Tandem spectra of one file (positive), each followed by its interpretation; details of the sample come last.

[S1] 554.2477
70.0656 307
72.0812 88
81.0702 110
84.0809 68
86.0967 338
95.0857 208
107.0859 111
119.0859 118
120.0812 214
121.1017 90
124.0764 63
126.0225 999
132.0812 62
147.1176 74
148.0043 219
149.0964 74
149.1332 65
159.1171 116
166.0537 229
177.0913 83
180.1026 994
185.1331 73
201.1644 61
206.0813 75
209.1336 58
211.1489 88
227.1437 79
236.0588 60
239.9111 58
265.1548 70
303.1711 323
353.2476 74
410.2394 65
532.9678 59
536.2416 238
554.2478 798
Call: Small ions: 159.1171 C12H15+, 120.0812 C8H10N+, 119.0859 C9H11+, 107.0859 C8H11+, 95.0857 C7H11+, 86.0967 C5H12N+, 81.0702 C6H9+, 70.0656 C4H8N+. Possible markers: 120.0812 (phenylalanine immonium), 86.0967 (leucine or isoleucine immonium), 70.0656 (proline immonium). Formula: undetermined. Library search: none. Retention time: 197 s.

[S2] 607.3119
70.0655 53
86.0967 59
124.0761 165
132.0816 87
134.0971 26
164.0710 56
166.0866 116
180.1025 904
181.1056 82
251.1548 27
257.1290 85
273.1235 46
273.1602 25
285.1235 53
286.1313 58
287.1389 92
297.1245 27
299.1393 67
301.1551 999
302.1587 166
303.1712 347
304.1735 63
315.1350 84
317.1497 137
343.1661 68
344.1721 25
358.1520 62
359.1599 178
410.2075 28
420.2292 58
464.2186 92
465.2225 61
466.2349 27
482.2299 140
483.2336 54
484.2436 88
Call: Assigned ions: 303.1712 C17H23N2O3+, 301.1551 C17H21N2O3+, 180.1025 C10H14NO2+. Ion C33H43N4O7+, likely [M+H]+ of C33H42N4O7; structure open. Confidence 0.72. Retention time: 198 s.

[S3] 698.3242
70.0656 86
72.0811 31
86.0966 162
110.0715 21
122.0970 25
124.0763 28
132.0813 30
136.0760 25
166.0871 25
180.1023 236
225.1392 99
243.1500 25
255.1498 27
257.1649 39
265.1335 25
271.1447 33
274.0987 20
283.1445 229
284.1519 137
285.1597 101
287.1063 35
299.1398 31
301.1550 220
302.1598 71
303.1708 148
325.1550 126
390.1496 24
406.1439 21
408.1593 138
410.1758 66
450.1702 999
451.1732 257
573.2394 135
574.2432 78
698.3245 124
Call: Main product ions: 450.1702 C21H28N3O6S+, 408.1593 C19H26N3O5S+, 303.1708 C17H23N2O3+, 284.1519 C15H18N5O+, 180.1023 C10H14NO2+, 86.0966 C5H12N+. Ion C35H48N5O8S+, likely [M+H]+ of C35H47N5O8S; structure open. Class: Tetrapyrroles and derivatives. Confidence 0.84. Retention time: 198 s.

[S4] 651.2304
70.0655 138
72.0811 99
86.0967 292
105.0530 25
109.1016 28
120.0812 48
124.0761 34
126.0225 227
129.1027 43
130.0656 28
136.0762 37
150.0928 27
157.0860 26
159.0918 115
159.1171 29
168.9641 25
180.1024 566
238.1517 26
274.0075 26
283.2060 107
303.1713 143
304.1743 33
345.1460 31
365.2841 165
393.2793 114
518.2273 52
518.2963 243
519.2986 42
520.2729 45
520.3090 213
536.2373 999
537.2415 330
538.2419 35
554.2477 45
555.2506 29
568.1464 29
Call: Small ions: 159.0918 C10H11N2+, 86.0967 C5H12N+, 72.0811 C4H10N+, 70.0655 C4H8N+. Possible markers: 86.0967 (leucine or isoleucine immonium). Formula: undetermined. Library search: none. Retention time: 201 s.

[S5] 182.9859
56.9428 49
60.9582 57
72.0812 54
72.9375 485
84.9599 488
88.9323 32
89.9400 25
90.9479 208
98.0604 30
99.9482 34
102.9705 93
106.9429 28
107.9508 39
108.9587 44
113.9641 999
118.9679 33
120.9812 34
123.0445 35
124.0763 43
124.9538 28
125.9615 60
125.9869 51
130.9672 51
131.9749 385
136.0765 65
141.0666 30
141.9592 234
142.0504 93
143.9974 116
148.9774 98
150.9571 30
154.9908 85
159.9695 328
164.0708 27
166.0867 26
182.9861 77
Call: Likely inorganic or metal-containing ion. Confidence 0.80. Retention time: 204 s.

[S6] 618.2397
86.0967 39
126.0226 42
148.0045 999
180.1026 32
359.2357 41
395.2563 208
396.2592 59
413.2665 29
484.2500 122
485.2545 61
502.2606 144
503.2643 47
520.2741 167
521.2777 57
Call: Fragments: 520.2741 C26H43NNaO6S+, 485.2545 C23H42NaO7S+, 148.0045 C2H7NNaO3S+. [M+Na]+ of C26H45NO10S2; a weak lead is 3-Sulfocholyltaurine, CC(CCC(=O)NCCS(=O)(=O)O)C1CCC2C3C(O)CC4CC(OS(=O)(=O)O)CCC4(C)C3CC(O)C12C or something close to it. Class: Steroids and steroid derivatives. Confidence 0.52. Retention time: 206 s.
Structure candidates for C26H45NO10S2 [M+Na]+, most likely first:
  3-Sulfocholyltaurine, CC(CCC(=O)NCCS(=O)(=O)O)C1CCC2C3C(O)CC4CC(OS(=O)(=O)O)CCC4(C)C3CC(O)C12C, p=14%
  CC(CCC(=O)NCCS(=O)(=O)O)C1CCC2C3C(OS(=O)(=O)O)CC4CC(O)CCC4(C)C3CC(O)C12C, p=9%
  CC(CCC(=O)NCCS(=O)(=O)O)C1CCC2C3C(OS(=O)(=O)O)C(O)C4CC(O)CCC4(C)C3CCC12C, p=7%
  other, p=70%

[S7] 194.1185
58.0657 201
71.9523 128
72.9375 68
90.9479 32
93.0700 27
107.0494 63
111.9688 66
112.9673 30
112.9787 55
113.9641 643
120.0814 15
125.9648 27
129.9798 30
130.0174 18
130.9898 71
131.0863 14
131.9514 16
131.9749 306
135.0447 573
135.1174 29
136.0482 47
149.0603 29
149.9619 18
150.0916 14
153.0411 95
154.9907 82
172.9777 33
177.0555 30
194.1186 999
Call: Neutral losses: C3H9N to 135.0447. Main product ions: 135.0447 C8H7O2+, 107.0494 C7H7O+, 58.0657 C3H8N+. Best ion formula, uncertain: C11H16NO2+. Retention time: 207 s.

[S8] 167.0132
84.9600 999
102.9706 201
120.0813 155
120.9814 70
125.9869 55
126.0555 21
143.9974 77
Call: Reads as calcium adduct ion (CaC5H7N2O2+). Confidence 0.86. Retention time: 207 s.

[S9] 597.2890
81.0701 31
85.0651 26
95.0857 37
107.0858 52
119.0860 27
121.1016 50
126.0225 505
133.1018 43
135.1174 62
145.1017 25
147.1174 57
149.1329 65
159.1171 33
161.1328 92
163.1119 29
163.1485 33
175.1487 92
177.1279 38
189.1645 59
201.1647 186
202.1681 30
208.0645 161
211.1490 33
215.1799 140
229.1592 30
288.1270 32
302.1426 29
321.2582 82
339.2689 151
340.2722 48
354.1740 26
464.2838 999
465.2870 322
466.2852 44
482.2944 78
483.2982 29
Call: Fragments: 339.2689 C24H35O+, 208.0645 C7H14NO4S+, 201.1647 C15H21+, 126.0225 C2H8NO3S+. The ion is C26H49N2O9S2+. Retention time: 207 s.

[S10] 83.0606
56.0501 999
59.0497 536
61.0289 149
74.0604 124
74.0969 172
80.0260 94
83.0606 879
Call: Neutral losses: HCN to 56.0501. Tentatively Fomepizole, Cc1cn[nH]c1 (C4H6N2, [M+H]+). Class: Azoles. Confidence 0.61. Retention time: 209 s.
Structure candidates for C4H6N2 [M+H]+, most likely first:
  Fomepizole, Cc1cn[nH]c1, p=61%
  4-methylimidazole, Cc1cnc[nH]1, p=6%
  other, p=33%

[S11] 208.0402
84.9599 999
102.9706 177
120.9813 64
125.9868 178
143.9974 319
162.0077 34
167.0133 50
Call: Reads as calcium adduct ion (CaC7H10N3O2+). Confidence 0.80. Retention time: 211 s.

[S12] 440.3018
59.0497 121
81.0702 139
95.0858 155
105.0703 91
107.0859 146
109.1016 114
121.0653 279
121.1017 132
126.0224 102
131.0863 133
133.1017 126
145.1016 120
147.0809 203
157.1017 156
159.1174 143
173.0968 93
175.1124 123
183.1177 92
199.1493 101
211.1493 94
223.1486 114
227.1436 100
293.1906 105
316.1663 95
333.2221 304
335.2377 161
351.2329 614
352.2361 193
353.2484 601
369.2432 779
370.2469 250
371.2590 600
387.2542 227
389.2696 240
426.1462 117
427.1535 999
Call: Ion C24H42NO6+, likely [M+NH4]+ of C24H38O6; structure open. Class: Steroids and steroid derivatives. A better scan would help confirm this. Confidence 0.87. Retention time: 214 s.

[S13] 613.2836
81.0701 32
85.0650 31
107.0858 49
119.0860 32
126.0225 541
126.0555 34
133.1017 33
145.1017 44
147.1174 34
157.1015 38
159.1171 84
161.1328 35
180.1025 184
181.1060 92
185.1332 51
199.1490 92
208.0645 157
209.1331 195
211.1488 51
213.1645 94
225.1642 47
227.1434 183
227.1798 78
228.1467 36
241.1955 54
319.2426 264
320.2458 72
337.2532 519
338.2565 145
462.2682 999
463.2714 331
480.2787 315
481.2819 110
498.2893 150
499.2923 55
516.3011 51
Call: Main product ions: 227.1434 C16H19O+, 180.1025 C10H14NO2+, 126.0225 C2H8NO3S+. The ion is C26H49N2O10S2+. Confidence 0.99. Retention time: 214 s.

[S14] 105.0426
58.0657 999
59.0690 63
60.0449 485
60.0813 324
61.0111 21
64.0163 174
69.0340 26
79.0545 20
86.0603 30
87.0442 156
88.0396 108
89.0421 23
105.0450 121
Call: The ion is C4H6N2Na+. Another ion of the same compound would help confirm this. Retention time: 217 s.

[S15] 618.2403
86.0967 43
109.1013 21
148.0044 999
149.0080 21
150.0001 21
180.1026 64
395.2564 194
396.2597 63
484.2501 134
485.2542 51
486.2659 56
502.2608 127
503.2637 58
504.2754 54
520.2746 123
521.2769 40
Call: Peaks explained: 180.1026 C10H14NO2+, 148.0044 C2H7NNaO3S+, 86.0967 C5H12N+. [M+Na]+ of C26H45NO10S2; a weak lead is 3-Sulfocholyltaurine, CC(CCC(=O)NCCS(=O)(=O)O)C1CCC2C3C(O)CC4CC(OS(=O)(=O)O)CCC4(C)C3CC(O)C12C or something close to it. Confidence 0.51. Retention time: 218 s.
Structure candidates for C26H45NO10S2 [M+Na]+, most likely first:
  3-Sulfocholyltaurine, CC(CCC(=O)NCCS(=O)(=O)O)C1CCC2C3C(O)CC4CC(OS(=O)(=O)O)CCC4(C)C3CC(O)C12C, p=14%
  CC(CCC(=O)NCCS(=O)(=O)O)C1CCC2C3C(OS(=O)(=O)O)CC4CC(O)CCC4(C)C3CC(O)C12C, p=9%
  CC(CCC(=O)NCCS(=O)(=O)O)C1CCC2C3C(OS(=O)(=O)O)C(O)C4CC(O)CCC4(C)C3CCC12C, p=7%
  other, p=70%

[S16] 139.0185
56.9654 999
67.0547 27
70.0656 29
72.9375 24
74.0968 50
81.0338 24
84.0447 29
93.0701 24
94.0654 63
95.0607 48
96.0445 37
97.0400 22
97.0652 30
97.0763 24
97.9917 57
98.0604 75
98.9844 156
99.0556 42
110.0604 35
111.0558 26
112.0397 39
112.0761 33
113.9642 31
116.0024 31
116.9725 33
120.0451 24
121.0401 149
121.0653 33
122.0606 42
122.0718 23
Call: Likely inorganic or metal-containing ion. A better scan would help confirm this. Confidence 0.78. Retention time: 219 s.

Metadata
Sample origin: Mus musculus
Acquired on: Q-Exactive
Preparation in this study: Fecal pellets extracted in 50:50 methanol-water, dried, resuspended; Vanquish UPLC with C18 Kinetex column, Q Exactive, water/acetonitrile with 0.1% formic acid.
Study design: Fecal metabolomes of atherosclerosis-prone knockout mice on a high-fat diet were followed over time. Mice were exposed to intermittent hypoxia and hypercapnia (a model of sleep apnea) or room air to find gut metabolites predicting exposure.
Material: feces
Dataset: assorted dataset
